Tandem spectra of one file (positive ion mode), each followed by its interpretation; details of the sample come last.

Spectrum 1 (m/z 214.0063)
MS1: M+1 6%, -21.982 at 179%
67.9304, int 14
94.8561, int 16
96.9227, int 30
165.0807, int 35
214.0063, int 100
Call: Likely inorganic or metal-containing ion. (p = 0.65). Elutes at 0.8 min. Energy setting: 30.

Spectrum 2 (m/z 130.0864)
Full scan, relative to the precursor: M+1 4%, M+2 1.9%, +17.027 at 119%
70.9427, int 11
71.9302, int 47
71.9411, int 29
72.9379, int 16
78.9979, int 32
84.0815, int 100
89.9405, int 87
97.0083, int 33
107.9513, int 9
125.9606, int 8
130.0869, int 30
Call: C6H12NO2+; most likely C6H11NO2 as [M+H]+. No structure assigned. Much of the strong signal is not assigned to this ion. Elutes at 0.8 min. Energy setting: 30.

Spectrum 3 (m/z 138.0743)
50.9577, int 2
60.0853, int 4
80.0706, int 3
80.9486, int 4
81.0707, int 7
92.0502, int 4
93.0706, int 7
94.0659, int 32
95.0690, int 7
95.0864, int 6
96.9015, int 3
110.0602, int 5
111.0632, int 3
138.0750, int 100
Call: [M]+ of C7H9N2O, probably 1-Methylnicotinamide, C[n+]1cccc(C(N)=O)c1. Likely class: Pyridines and derivatives. What was isolated is the M+1 isotope of that ion. (p = 0.82) The spectrum may be mixed. Elutes at 0.8 min. Energy setting: 30.

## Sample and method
Species: Homo sapiens
Mass spectrometer: Thermo Q Exactive Orbitrap
Time: 24 h
Material: cultured cells
Strain: T24 bladder cancer cell line
Method: positive mode, reversed phase
Run details: treatment: Hypoxia plus glucose restriction; chromatography: Reversed phase; Acquity UPLC HSS T3 (150 x 2.1mm,1.8um)
Project: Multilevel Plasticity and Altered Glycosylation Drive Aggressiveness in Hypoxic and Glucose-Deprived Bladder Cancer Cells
